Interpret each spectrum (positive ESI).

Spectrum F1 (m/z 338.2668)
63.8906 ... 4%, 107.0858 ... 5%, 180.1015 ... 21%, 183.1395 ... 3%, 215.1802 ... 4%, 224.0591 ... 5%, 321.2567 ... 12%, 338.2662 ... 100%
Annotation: Ion formula C18H37NNaO3+; adduct and structure open. This ion alone may not settle the call. Eluted at 312 s.

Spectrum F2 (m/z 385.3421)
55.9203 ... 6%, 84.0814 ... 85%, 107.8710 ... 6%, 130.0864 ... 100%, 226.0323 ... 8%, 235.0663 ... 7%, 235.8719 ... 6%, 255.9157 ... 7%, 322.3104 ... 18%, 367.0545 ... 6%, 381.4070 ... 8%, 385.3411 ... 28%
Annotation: Ion C22H45N2O3+, likely [M+H]+ of C22H44N2O3; structure open. Class: Carboxylic acids and derivatives. Confidence 0.93. Eluted at 323 s.
Peaks: m/z 385.3411 precursor | m/z 322.3104 C21H40NO+ (CH5NO2 lost) | m/z 130.0864 C6H12NO2+ | m/z 84.0814 C5H10N+
Structure candidates for C22H44N2O3 [M+H]+, most likely first: 2-amino-6-(hexadecanoylamino)hexanoic acid, CCCCCCCCCCCCCCCC(=O)NCCCCC(N)C(=O)O 0.18 | Lys-C16:0, CCCCCCCCCCCCCCCC(=O)NC(CCCCN)C(=O)O 0.12 | other 0.70

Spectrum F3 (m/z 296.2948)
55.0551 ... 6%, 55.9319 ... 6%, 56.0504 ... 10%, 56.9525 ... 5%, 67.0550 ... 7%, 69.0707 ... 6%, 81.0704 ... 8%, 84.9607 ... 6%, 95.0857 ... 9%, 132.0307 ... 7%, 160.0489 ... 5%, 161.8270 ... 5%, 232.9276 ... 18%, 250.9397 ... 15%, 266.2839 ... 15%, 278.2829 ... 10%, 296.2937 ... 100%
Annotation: Best ion formula, uncertain: C19H38NO+. Eluted at 366 s.

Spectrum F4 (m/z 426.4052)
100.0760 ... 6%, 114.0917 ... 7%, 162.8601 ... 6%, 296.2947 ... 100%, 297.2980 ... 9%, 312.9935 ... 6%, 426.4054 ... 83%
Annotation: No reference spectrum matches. Formula candidates: C25H52N3O2+ (score 0.25, explains 65%). By mass alone: 114.0917 C6H12NO+, 100.0760 C5H10NO+. Eluted at 367 s.

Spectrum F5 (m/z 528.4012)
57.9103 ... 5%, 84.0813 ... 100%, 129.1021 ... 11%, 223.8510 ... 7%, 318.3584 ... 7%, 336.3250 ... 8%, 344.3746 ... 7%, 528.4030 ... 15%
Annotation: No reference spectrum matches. Formula: undetermined. By mass alone: 129.1021 C6H13N2O+, 84.0813 C5H10N+. Commonly read as 84.0813 (lysine or pipecolate immonium), though other structures fit. Eluted at 369 s.

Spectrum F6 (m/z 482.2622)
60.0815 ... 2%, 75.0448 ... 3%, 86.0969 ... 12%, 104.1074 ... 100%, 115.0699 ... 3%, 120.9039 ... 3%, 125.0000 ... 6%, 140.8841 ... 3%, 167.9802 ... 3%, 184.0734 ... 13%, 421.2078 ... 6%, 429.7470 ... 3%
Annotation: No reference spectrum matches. Formula candidates: C25H37N3NaO5+ (score 0.13, explains 61%). By mass alone: 104.1074 C5H14NO+, 86.0969 C5H12N+. Commonly read as 104.1074 (choline), though other structures fit. Eluted at 384 s.

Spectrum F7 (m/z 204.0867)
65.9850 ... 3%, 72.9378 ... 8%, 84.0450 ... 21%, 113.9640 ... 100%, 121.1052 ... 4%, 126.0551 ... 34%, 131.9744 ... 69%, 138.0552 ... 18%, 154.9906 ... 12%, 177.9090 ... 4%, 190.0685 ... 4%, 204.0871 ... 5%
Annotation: Ion formula C8H14NO5+; adduct and structure open. Much of the strong signal is not assigned to this ion. Eluted at 424 s.

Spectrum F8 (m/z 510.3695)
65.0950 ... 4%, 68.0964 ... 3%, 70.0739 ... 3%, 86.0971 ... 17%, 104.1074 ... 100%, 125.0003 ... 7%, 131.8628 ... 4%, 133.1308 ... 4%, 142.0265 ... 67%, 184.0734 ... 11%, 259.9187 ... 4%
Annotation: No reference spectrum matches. Formula candidates: C29H53NO4P+ (score 0.80, explains 61%). The first would be C29H52NO4P as [M+H]+. Under C29H53NO4P+: fragments: 184.0734 C5H15NO4P+, 142.0265 C2H9NO4P+, 125.0003 C2H6O4P+, 104.1074 C5H14NO+, 86.0971 C5H12N+. Eluted at 429 s.

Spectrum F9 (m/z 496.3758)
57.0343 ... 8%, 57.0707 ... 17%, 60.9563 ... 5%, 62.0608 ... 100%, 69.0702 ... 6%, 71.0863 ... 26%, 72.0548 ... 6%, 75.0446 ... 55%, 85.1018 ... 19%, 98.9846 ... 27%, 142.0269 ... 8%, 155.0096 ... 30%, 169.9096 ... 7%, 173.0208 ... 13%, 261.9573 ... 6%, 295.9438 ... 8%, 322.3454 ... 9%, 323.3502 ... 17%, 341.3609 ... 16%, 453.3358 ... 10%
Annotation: Ion C25H55NO6P+, likely [M+H]+ of C25H54NO6P; structure open. Class: Glycerophospholipids. Confidence 0.98. Eluted at 458 s.
Peaks: m/z 453.3358 C23H50O6P+ (C2H5N lost) | m/z 173.0208 C3H10O6P+ | m/z 155.0096 C3H8O5P+ | m/z 142.0269 C2H9NO4P+ | m/z 98.9846 H4O4P+ | m/z 85.1018 C6H13+ | m/z 75.0446 C3H7O2+ | m/z 71.0863 C5H11+ | m/z 69.0702 C5H9+ | m/z 62.0608 C2H8NO+ | m/z 57.0707 C4H9+ | m/z 57.0343 C3H5O+

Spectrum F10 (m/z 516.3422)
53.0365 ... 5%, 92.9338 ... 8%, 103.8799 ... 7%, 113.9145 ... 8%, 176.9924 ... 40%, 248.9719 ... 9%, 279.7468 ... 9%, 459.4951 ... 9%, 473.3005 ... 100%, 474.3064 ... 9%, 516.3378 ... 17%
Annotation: Tentatively the lipid LPE O-20:1 (C25H52NO6P, [M+Na]+). Confidence 0.70. Eluted at 460 s.
Peaks: m/z 516.3378 precursor | m/z 473.3005 C23H47NaO6P+ (C2H5N lost) | m/z 176.9924 C3H7NaO5P+

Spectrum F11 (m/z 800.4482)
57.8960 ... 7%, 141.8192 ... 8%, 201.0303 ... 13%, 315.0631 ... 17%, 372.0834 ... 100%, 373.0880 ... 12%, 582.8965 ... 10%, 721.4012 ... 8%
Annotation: Best ion formula, uncertain: C41H67N3NaO9S+. Confidence 0.50. Eluted at 511 s.
Structure candidates for C41H67N3O9S [M+Na]+, most likely first: CC(=O)NC(CCC(=O)NC(CSCc1c(O)c(C)c(C)c2c1CCC(C)(CCCC(C)CCCC(C)CCCC(C)C)O2)C(=O)NCC(=O)O)C(=O)O (in silico) 0.14 | other 0.86

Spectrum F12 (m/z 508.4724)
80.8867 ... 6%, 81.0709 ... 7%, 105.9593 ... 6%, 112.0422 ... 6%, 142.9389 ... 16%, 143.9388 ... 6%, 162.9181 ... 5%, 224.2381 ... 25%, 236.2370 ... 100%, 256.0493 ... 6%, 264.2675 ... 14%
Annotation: Best ion formula, uncertain: C32H62NO3+. This spectrum alone may not be enough to confirm it. Confidence 0.69. Eluted at 515 s.
Peaks: m/z 236.2370 C16H30N+ | m/z 224.2381 C15H30N+ | m/z 81.0709 C6H9+

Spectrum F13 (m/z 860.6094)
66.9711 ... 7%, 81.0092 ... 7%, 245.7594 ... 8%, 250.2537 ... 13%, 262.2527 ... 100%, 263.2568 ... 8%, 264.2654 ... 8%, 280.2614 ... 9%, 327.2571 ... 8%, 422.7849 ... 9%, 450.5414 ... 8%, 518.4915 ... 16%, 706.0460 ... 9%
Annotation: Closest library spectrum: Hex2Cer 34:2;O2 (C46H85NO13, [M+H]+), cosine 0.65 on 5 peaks; too weak to name it. Formula: undetermined. Eluted at 530 s.

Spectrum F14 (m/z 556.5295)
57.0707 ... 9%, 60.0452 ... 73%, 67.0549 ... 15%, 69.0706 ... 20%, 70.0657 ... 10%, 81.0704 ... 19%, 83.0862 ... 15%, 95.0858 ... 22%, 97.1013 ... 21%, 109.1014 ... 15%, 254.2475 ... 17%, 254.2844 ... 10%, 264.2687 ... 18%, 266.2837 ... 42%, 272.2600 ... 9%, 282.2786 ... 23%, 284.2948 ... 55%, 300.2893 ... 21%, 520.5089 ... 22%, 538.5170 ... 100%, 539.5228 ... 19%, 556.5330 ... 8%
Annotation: Ion formula C34H70NO4+; adduct and structure open. Class: Sphingolipids. Confidence 1.00. Eluted at 560 s.
Peaks: m/z 556.5330 precursor | m/z 520.5089 C34H66NO2+ (2 H2O lost) | m/z 300.2893 C18H38NO2+ | m/z 284.2948 C18H38NO+ | m/z 282.2786 C18H36NO+ | m/z 266.2837 C18H36N+ | m/z 264.2687 C18H34N+ | m/z 254.2844 C17H36N+ | m/z 254.2475 C16H32NO+ | m/z 109.1014 C8H13+ | m/z 97.1013 C7H13+ | m/z 95.0858 C7H11+ | m/z 83.0862 C6H11+ | m/z 81.0704 C6H9+ | m/z 70.0657 C4H8N+ | m/z 69.0706 C5H9+ | m/z 67.0549 C5H7+ | m/z 60.0452 C2H6NO+ | m/z 57.0707 C4H9+

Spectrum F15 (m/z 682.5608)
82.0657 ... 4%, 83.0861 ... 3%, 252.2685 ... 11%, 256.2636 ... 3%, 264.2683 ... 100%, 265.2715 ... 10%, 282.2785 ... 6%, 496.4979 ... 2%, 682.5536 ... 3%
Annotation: Probably HexCer 34:1;O2, C40H77NO8, as [M+H-H2O]+. Confidence 0.78. Eluted at 573 s.
Peaks: m/z 264.2683 C18H34N+ | m/z 252.2685 C17H34N+

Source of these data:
Sample origin: Rattus norvegicus
MS platform: Q Exactive
Preparation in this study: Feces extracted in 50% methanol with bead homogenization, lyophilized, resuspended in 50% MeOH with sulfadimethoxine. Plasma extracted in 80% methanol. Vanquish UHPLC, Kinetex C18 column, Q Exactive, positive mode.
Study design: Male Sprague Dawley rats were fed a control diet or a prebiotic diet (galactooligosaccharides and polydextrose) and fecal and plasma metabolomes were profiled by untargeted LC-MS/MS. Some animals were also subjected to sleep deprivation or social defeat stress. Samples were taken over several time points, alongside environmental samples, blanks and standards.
Run details: method: C18 reverse phase, positive mode, Q Exactive; strain: Sprague Dawley; sleep: ad libitum; extract: methanol-water methanol-water (1:1); time: time point 3; material: feces; treatment: prebiotic diet (GOS and polydextrose); latitude and longitude as deposited: 42.06 N, 87.67 W
Study: ONR Primary - Stool and Plasma
Keywords: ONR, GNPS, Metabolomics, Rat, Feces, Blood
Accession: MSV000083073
